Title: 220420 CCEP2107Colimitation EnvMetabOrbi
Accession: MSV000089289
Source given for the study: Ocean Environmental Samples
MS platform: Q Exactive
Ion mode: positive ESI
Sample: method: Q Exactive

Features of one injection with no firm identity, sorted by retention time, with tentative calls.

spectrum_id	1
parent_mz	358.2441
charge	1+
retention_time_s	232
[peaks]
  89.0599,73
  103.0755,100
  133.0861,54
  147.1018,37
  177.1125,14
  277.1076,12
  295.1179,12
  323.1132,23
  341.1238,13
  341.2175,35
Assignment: [M+NH4]+ of C15H32O8; a weak lead is COCCOCCOCCOCCOCCOCCOCCO or something close to it. Likely class: Organooxygen compounds.
Peak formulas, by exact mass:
- 341.2175 C15H33O8+ (NH3 lost)
- 177.1125 C8H17O4+
- 147.1018 C7H15O3+
- 133.0861 C6H13O3+
- 103.0755 C5H11O2+
- 89.0599 C4H9O2+
Ranked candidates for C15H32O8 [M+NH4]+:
- COCCOCCOCCOCCOCCOCCOCCO 40%
- other 60%

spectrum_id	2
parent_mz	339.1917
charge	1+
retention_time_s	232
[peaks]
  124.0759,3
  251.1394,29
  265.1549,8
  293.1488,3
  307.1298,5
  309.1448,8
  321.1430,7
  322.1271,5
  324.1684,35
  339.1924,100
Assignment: Tentative composition C17H27N2O5+. A better scan would help confirm this.
Peak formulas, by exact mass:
- 339.1924 C17H27N2O5+ precursor
- 324.1684 C16H24N2O5+•
- 309.1448 C15H21N2O5+ (C2H6 lost)
- 265.1549 C14H21N2O3+ (C3H6O2 lost)
- 251.1394 C13H19N2O3+ (C4H8O2 lost)
- 124.0759 C7H10NO+

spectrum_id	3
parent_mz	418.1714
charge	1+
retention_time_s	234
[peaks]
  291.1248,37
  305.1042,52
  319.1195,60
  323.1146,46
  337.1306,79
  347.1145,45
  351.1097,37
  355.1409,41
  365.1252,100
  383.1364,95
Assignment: The ion is C18H28NO10+. A better scan would help confirm this.

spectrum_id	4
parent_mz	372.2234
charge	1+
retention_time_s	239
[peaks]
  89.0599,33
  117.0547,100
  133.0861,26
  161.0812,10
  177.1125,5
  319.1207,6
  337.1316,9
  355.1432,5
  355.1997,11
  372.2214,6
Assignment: [M+NH4]+ of C15H30O9; a weak lead is COC(=O)COCCOCCOCCOCCOCCOCCO or something close to it. Likely class: Carboxylic acids and derivatives.
Peak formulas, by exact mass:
- 372.2214 C15H34NO9+ precursor
- 177.1125 C8H17O4+
- 161.0812 C7H13O4+
- 133.0861 C6H13O3+
- 117.0547 C5H9O3+
- 89.0599 C4H9O2+
Ranked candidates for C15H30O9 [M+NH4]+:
- COC(=O)COCCOCCOCCOCCOCCOCCO 17%
- O=C(O)CCOCCOCCOCCOCCOCCOCCO 4%
- other 79%

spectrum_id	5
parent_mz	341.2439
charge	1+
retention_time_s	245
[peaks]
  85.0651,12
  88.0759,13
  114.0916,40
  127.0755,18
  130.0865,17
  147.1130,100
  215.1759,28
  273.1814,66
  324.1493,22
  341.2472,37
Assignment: Tentative composition C18H33N2O4+.
Peak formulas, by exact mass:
- 341.2472 C18H33N2O4+ precursor
- 273.1814 C13H25N2O4+ (C5H8 lost)
- 215.1759 C11H23N2O2+
- 147.1130 C6H15N2O2+
- 130.0865 C6H12NO2+
- 127.0755 C7H11O2+
- 114.0916 C6H12NO+
- 88.0759 C4H10NO+
- 85.0651 C5H9O+

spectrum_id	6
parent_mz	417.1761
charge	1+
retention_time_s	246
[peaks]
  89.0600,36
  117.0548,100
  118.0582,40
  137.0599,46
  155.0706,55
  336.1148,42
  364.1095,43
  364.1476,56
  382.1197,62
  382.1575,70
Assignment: By mass alone: 155.0706 C8H11O3+, 137.0599 C8H9O2+, 117.0548 C5H9O3+, 89.0600 C4H9O2+. Often a marker: 89.0600 (polyethylene glycol unit); isomers are possible.

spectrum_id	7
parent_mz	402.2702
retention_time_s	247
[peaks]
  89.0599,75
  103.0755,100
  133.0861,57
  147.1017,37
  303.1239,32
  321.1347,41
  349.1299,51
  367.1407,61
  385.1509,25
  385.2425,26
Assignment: [M+NH4]+ of C17H36O9; a weak lead is COCCOCCOCCOCCOCCOCCOCCOCCO or something close to it. Much of the strong signal is not assigned to this ion.

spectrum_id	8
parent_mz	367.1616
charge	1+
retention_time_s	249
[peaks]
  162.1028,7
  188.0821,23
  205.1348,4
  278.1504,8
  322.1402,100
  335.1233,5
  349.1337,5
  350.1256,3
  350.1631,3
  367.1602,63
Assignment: Tentative composition C16H23N4O6+.
Peak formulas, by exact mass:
- 367.1602 C16H23N4O6+ precursor
- 322.1402 C15H20N3O5+ (CH3NO lost)
- 278.1504 C14H20N3O3+ (C2H3NO3 lost)
- 188.0821 C10H10N3O+
- 162.1028 C9H12N3+

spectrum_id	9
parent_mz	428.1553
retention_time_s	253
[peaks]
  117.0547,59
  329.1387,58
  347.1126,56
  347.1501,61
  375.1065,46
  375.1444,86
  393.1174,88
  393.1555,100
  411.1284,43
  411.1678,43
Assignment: Ion C19H26NO10+, likely [M+NH4]+ of C19H22O10; structure open.
Peak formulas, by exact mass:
- 411.1284 C19H23O10+ (NH3 lost)
- 347.1126 C18H19O7+ (CH7NO3 lost)
- 117.0547 C5H9O3+

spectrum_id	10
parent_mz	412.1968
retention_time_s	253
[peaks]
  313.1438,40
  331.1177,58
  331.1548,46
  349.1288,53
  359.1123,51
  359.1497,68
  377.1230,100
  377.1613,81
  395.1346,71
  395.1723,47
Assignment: Ion C20H30NO8+, likely [M+NH4]+ of C20H26O8; structure open.
Peak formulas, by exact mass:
- 359.1497 C20H23O6+ (2 H2O + NH3 lost)
- 349.1288 C18H21O7+ (C2H9NO lost)
- 331.1548 C19H23O5+ (CH7NO3 lost)
- 331.1177 C18H19O6+ (C2H11NO2 lost)
- 313.1438 C19H21O4+ (CH9NO4 lost)

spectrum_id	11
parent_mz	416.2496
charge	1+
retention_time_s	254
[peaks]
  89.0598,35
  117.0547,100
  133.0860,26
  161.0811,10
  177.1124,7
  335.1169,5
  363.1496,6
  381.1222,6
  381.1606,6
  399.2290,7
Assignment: [M+NH4]+ of C17H34O10; a weak lead is COC(=O)COCCOCCOCCOCCOCCOCCOCCO or something close to it.
Peak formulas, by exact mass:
- 177.1124 C8H17O4+
- 161.0811 C7H13O4+
- 133.0860 C6H13O3+
- 117.0547 C5H9O3+
- 89.0598 C4H9O2+
Ranked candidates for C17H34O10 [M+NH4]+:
- COC(=O)COCCOCCOCCOCCOCCOCCOCCO 38%
- other 62%

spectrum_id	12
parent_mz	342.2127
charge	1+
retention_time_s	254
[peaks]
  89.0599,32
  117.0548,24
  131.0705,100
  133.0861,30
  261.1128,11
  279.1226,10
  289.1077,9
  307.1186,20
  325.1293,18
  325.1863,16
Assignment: [M+NH4]+ of C14H28O8; a weak lead is COC(=O)CCOCCOCCOCCOCCOCCO or something close to it.
Peak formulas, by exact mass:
- 325.1863 C14H29O8+ (NH3 lost)
- 133.0861 C6H13O3+
- 131.0705 C6H11O3+
- 117.0548 C5H9O3+
- 89.0599 C4H9O2+

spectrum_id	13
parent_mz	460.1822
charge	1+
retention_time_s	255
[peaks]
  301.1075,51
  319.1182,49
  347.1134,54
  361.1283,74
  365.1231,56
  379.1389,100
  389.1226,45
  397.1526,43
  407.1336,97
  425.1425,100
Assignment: Ion C20H30NO11+, likely [M+NH4]+ of C20H26O11; structure open.
Peak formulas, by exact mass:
- 407.1336 C20H23O9+ (2 H2O + NH3 lost)
- 389.1226 C20H21O8+ (H9NO3 lost)
- 379.1389 C19H23O8+ (CH7NO3 lost)
- 365.1231 C18H21O8+ (C2H9NO3 lost)
- 361.1283 C19H21O7+ (CH9NO4 lost)
- 347.1134 C18H19O7+
- 319.1182 C17H19O6+
- 301.1075 C17H17O5+

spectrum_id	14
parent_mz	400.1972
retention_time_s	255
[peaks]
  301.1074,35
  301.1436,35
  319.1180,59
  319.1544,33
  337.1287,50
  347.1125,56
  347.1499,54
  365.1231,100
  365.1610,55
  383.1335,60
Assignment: Ion C19H30NO8+, likely [M+NH4]+ of C19H26O8; structure open.
Peak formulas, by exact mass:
- 365.1610 C19H25O7+ (H2O + NH3 lost)
- 347.1499 C19H23O6+ (2 H2O + NH3 lost)
- 337.1287 C17H21O7+ (C2H9NO lost)
- 319.1544 C18H23O5+ (CH7NO3 lost)
- 319.1180 C17H19O6+ (C2H11NO2 lost)
- 301.1436 C18H21O4+ (CH9NO4 lost)
- 301.1074 C17H17O5+ (C2H13NO3 lost)

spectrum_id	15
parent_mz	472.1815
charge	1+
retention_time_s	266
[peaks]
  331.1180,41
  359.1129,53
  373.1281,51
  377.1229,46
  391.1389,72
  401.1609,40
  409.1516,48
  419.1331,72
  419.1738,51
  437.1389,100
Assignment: Ion C21H30NO11+, likely [M+NH4]+ of C21H26O11; structure open.
Peak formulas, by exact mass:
- 419.1331 C21H23O9+ (2 H2O + NH3 lost)
- 391.1389 C20H23O8+ (CH7NO3 lost)
- 377.1229 C19H21O8+ (C2H9NO3 lost)
- 373.1281 C20H21O7+ (CH9NO4 lost)
- 359.1129 C19H19O7+
- 331.1180 C18H19O6+

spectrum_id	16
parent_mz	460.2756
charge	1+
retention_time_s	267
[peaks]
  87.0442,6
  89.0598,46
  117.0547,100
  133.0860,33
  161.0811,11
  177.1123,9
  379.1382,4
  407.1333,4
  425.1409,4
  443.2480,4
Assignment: Likely COC(=O)COCCOCCOCCOCCOCCOCCOCCOCCO (C19H38O11, [M+NH4]+).
Peak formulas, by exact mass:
- 443.2480 C19H39O11+ (NH3 lost)
- 177.1123 C8H17O4+ (*CCOCCOCCOCCO)
- 161.0811 C7H13O4+
- 133.0860 C6H13O3+ (*CCOCCOCCO)
- 117.0547 C5H9O3+
- 89.0598 C4H9O2+ (*CCOCCO)
- 87.0442 C4H7O2+
Ranked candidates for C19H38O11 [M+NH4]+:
- COC(=O)COCCOCCOCCOCCOCCOCCOCCOCCO 72%
- O=C(O)CCOCCOCCOCCOCCOCCOCCOCCOCCO 5%
- other 23%

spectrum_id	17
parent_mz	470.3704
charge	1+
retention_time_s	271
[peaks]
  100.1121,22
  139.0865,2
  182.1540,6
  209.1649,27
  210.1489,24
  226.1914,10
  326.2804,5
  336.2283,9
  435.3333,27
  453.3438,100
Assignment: [M+NH4]+ of C24H44N4O4; best candidate, uncertain: O=C1CCCCC(=O)NCCCCCCNC(=O)CCCCC(=O)NCCCCCCN1.
Peak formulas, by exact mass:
- 453.3438 C24H45N4O4+ (NH3 lost)
- 435.3333 C24H43N4O3+ (H2O + NH3 lost)
- 326.2804 C18H36N3O2+
- 226.1914 C12H24N3O+
- 210.1489 C12H20NO2+
- 209.1649 C12H21N2O+
- 182.1540 C11H20NO+
- 100.1121 C6H14N+
Ranked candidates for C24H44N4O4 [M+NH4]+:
- O=C1CCCCC(=O)NCCCCCCNC(=O)CCCCC(=O)NCCCCCCN1 68%
- other 32%

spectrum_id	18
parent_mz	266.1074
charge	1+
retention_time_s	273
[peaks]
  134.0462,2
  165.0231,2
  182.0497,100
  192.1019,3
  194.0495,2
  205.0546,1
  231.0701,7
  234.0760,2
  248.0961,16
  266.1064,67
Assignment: Likely CSc1nc(NCC=C(C)CO)c2[nH]cnc2n1 (C11H15N5OS, [M+H]+). Likely class: Imidazopyrimidines.
Peak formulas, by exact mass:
- 266.1064 C11H16N5OS+ precursor
- 248.0961 C11H14N5S+ (H2O lost)
- 231.0701 C11H11N4S+ (H2O + NH3 lost)
- 182.0497 C6H8N5S+ (*Nc1nc(SC)nc2nc[nH]c12)
Ranked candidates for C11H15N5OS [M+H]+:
- CSc1nc(NCC=C(C)CO)c2[nH]cnc2n1 80%
- other 20%

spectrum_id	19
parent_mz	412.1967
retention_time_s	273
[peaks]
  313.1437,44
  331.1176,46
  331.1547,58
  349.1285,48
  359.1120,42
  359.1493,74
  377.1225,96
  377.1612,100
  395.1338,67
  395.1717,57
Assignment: Ion C20H30NO8+, likely [M+NH4]+ of C20H26O8; structure open.
Peak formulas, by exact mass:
- 395.1717 C20H27O8+ (NH3 lost)
- 359.1493 C20H23O6+ (2 H2O + NH3 lost)
- 349.1285 C18H21O7+ (C2H9NO lost)
- 331.1547 C19H23O5+ (CH7NO3 lost)
- 331.1176 C18H19O6+ (C2H11NO2 lost)
- 313.1437 C19H21O4+ (CH9NO4 lost)

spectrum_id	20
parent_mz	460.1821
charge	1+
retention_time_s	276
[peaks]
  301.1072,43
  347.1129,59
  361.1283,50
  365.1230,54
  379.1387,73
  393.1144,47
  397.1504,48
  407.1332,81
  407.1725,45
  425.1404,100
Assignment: Ion C20H30NO11+, likely [M+NH4]+ of C20H26O11; structure open.
Peak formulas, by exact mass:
- 407.1332 C20H23O9+ (2 H2O + NH3 lost)
- 397.1504 C19H25O9+ (CH5NO2 lost)
- 379.1387 C19H23O8+ (CH7NO3 lost)
- 365.1230 C18H21O8+ (C2H9NO3 lost)
- 361.1283 C19H21O7+ (CH9NO4 lost)
- 347.1129 C18H19O7+
- 301.1072 C17H17O5+

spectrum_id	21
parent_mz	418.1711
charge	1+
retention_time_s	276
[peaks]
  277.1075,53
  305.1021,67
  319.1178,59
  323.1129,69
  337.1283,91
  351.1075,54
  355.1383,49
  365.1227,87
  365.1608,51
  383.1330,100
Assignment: Ion C18H28NO10+, likely [M+NH4]+ of C18H24O10; structure open.
Peak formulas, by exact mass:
- 365.1227 C18H21O8+ (2 H2O + NH3 lost)
- 355.1383 C17H23O8+ (CH5NO2 lost)
- 351.1075 C17H19O8+ (CH9NO2 lost)
- 337.1283 C17H21O7+ (CH7NO3 lost)
- 323.1129 C16H19O7+ (C2H9NO3 lost)
- 319.1178 C17H19O6+ (CH9NO4 lost)
- 305.1021 C16H17O6+
- 277.1075 C15H17O5+

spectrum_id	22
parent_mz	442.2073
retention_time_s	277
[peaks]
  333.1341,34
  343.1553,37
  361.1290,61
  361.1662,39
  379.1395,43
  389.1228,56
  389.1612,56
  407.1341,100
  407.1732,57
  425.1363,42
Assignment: Ion C21H32NO9+, likely [M+NH4]+ of C21H28O9; structure open.
Peak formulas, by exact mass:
- 389.1612 C21H25O7+ (2 H2O + NH3 lost)
- 379.1395 C19H23O8+ (C2H9NO lost)
- 361.1290 C19H21O7+ (C2H11NO2 lost)
- 343.1553 C20H23O5+ (CH9NO4 lost)
- 333.1341 C18H21O6+

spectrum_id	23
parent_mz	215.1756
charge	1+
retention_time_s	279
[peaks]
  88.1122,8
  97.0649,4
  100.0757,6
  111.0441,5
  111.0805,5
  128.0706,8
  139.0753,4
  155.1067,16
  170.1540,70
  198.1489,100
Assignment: [M+H]+ of C11H22N2O2; best candidate, uncertain: N'-pentylhexanediamide, CCCCCNC(=O)CCCCC(N)=O. Likely class: Fatty Acyls.
Peak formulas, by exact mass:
- 198.1489 C11H20NO2+ (NH3 lost)
- 170.1540 C10H20NO+ (CH3NO lost)
- 155.1067 C9H15O2+ (C2H8N2 lost)
- 128.0706 C6H10NO2+ (C5H13N lost)
- 111.0805 C7H11O+
- 111.0441 C6H7O2+
- 100.0757 C5H10NO+
- 88.1122 C5H14N+
Ranked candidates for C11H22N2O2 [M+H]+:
- N'-pentylhexanediamide, CCCCCNC(=O)CCCCC(N)=O 53%
- N'-(3-methylbutyl)hexanediamide, CC(C)CCNC(=O)CCCCC(N)=O 9%
- other 38%

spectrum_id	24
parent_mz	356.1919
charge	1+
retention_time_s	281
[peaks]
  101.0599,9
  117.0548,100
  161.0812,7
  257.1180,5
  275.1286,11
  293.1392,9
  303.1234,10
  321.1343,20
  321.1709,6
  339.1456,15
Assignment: [M+NH4]+ of C14H26O9; a weak lead is COC(=O)COCCOCCOCCOCCOCC(=O)OC or something close to it.
Peak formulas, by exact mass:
- 161.0812 C7H13O4+
- 117.0548 C5H9O3+
- 101.0599 C5H9O2+
Ranked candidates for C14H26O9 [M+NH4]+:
- COC(=O)COCCOCCOCCOCCOCC(=O)OC 8%
- O=C(O)CCOCCOCCOCCOCCOCCC(=O)O 5%
- other 87%

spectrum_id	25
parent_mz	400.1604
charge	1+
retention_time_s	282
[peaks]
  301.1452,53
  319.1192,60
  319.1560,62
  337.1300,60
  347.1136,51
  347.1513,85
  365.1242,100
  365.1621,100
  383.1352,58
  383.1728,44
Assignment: Ion C18H26NO9+, likely [M+NH4]+ of C18H22O9; structure open.

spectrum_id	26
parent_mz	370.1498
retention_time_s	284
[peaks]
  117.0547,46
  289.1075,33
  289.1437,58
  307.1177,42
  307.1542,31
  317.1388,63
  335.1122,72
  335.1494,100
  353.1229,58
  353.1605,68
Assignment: Ion C17H24NO8+, likely [M+NH4]+ of C17H20O8; structure open.
Peak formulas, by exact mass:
- 353.1229 C17H21O8+ (NH3 lost)
- 335.1122 C17H19O7+ (H2O + NH3 lost)
- 307.1177 C16H19O6+ (CH5NO2 lost)
- 289.1075 C16H17O5+ (CH7NO3 lost)
- 117.0547 C5H9O3+

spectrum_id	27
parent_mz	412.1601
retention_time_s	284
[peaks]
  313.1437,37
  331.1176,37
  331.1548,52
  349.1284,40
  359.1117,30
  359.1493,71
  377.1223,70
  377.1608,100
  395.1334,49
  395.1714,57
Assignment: Ion C19H26NO9+, likely [M+NH4]+ of C19H22O9; structure open.
Peak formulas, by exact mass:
- 395.1334 C19H23O9+ (NH3 lost)
- 349.1284 C18H21O7+ (CH5NO2 lost)
- 331.1176 C18H19O6+ (CH7NO3 lost)

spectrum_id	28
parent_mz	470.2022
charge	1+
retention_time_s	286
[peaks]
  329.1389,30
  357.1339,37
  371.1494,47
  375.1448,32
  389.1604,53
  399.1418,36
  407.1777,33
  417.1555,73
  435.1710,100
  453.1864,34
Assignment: Ion C22H32NO10+, likely [M+NH4]+ of C22H28O10; structure open.
Peak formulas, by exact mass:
- 417.1555 C22H25O8+ (2 H2O + NH3 lost)
- 389.1604 C21H25O7+ (CH7NO3 lost)
- 375.1448 C20H23O7+ (C2H9NO3 lost)
- 371.1494 C21H23O6+ (CH9NO4 lost)
- 357.1339 C20H21O6+
- 329.1389 C19H21O5+

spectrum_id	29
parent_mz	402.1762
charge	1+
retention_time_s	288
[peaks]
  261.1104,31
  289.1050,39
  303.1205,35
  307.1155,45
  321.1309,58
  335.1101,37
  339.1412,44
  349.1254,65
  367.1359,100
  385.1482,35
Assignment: The ion is C18H28NO9+. A better scan would help confirm this.

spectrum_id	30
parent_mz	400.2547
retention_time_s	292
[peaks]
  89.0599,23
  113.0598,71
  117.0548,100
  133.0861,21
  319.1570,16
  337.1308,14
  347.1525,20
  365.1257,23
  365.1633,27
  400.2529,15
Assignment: [M+NH4]+ of C17H34O9; a weak lead is CCOC(=O)CCOCCOCCOCCOCCOCCOCCO or something close to it.
Peak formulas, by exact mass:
- 400.2529 C17H38NO9+ precursor
- 133.0861 C6H13O3+
- 117.0548 C5H9O3+
- 113.0598 C6H9O2+
- 89.0599 C4H9O2+
Ranked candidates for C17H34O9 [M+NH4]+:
- CCOC(=O)CCOCCOCCOCCOCCOCCOCCO 27%
- COCCOCCOCCOCCOCCOCCOCCC(=O)OC 3%
- other 70%

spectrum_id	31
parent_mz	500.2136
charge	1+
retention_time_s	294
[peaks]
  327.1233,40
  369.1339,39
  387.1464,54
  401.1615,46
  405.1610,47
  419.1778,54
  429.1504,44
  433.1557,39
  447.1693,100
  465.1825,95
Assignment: The ion is C23H34NO11+. A better scan would help confirm this.

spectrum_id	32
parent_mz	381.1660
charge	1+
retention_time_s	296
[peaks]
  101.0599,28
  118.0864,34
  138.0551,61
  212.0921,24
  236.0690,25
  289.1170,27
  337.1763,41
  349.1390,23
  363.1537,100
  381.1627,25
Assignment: Ion C18H25N2O7+, likely [M+H]+ of C18H24N2O7; structure open. A better scan would help confirm this.
Peak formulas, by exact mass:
- 381.1627 C18H25N2O7+ precursor
- 349.1390 C17H21N2O6+ (CH4O lost)
- 337.1763 C17H25N2O5+ (CO2 lost)
- 289.1170 C12H19NO7+•
- 236.0690 C12H12O5+•
- 212.0921 C10H14NO4+
- 138.0551 C7H8NO2+
- 118.0864 C5H12NO2+
- 101.0599 C5H9O2+

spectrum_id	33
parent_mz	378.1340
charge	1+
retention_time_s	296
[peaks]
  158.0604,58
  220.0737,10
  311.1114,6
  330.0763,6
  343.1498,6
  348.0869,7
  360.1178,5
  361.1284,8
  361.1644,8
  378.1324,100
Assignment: Ion C22H20NO5+, likely [M+H]+ of C22H19NO5; structure open. A better scan would help confirm this.
Peak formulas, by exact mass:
- 378.1324 C22H20NO5+ precursor
- 348.0869 C20H14NO5+ (C2H6 lost)
- 330.0763 C20H12NO4+ (C2H8O lost)
- 220.0737 C12H12O4+•
- 158.0604 C10H8NO+

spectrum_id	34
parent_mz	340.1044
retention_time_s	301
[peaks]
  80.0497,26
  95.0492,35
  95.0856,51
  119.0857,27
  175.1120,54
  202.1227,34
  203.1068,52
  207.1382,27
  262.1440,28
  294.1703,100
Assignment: By mass alone: 119.0857 C9H11+, 95.0856 C7H11+, 95.0492 C6H7O+, 80.0497 C5H6N+.
